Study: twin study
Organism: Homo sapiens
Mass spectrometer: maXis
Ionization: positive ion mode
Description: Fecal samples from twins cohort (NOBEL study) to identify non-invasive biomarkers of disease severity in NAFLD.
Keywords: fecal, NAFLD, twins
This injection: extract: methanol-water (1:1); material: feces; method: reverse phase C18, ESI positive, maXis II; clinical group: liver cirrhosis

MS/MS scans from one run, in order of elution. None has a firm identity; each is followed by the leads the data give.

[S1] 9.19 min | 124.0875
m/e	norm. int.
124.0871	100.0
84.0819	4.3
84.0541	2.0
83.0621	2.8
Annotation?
Tentative composition C6H10N3+. A better scan would help confirm this.

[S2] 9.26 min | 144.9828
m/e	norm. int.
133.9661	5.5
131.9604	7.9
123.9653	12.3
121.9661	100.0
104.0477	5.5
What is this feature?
Tentative composition C5H2N2NaS+. A better scan would help confirm this. Much of the strong signal is not assigned to this ion.

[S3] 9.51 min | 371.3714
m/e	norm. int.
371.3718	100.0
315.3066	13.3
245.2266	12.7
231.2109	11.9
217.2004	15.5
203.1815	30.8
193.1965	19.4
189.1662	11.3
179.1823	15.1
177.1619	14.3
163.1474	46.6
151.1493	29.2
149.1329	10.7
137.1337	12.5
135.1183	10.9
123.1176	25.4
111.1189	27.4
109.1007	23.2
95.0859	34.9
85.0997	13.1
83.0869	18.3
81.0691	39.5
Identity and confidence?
Precursor loses C4H8 to 315.3066. By mass alone: 163.1474 C12H19+, 149.1329 C11H17+, 109.1007 C8H13+, 95.0859 C7H11+, 81.0691 C6H9+.

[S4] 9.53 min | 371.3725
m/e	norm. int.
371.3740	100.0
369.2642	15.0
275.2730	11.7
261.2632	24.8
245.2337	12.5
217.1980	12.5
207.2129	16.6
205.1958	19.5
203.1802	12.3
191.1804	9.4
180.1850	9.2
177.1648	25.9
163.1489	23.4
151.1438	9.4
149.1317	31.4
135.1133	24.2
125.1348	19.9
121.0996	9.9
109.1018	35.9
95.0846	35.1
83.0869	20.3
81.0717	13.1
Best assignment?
By mass alone: 149.1317 C11H17+, 109.1018 C8H13+, 95.0846 C7H11+.

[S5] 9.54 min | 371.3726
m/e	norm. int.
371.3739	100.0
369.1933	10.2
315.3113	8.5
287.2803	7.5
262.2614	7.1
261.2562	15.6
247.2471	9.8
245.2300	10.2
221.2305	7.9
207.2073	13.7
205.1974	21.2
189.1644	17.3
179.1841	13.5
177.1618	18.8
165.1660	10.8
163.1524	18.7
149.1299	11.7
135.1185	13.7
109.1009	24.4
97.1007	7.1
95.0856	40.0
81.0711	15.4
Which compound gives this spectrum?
By mass alone: 109.1009 C8H13+, 97.1007 C7H13+, 95.0856 C7H11+.

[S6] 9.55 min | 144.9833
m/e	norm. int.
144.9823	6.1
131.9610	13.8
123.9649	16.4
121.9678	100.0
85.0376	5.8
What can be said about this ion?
Tentative composition C5H2N2NaS+. A better scan would help confirm this. Much of the strong signal is not assigned to this ion.

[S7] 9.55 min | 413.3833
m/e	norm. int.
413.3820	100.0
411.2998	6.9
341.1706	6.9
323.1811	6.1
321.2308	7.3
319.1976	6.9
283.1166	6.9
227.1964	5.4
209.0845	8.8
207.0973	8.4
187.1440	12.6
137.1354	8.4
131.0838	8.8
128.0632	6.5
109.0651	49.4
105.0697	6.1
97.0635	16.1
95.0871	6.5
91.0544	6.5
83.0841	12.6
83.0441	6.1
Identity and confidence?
By mass alone: 109.0651 C7H9O+, 105.0697 C8H9+, 91.0544 C7H7+.

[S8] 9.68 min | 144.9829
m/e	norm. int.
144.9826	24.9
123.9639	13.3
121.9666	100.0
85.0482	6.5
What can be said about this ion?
Tentative composition C5H2N2NaS+. A better scan would help confirm this. Much of the strong signal is not assigned to this ion.

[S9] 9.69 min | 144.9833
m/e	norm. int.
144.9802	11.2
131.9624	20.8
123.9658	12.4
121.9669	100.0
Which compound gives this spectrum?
Tentative composition C5H2N2NaS+. A better scan would help confirm this. Much of the strong signal is not assigned to this ion.

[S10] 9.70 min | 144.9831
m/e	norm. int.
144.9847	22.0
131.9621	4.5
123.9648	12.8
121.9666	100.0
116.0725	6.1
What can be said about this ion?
Tentative composition C5H2N2NaS+. A better scan would help confirm this. Much of the strong signal is not assigned to this ion.

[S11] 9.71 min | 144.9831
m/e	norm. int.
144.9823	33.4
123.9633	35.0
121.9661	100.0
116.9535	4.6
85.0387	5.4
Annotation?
Tentative composition C5H2N2NaS+. Much of the strong signal is not assigned to this ion.

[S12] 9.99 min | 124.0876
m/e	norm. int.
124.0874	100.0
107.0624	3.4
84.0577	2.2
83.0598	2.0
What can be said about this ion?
Tentative composition C6H10N3+. A better scan would help confirm this.
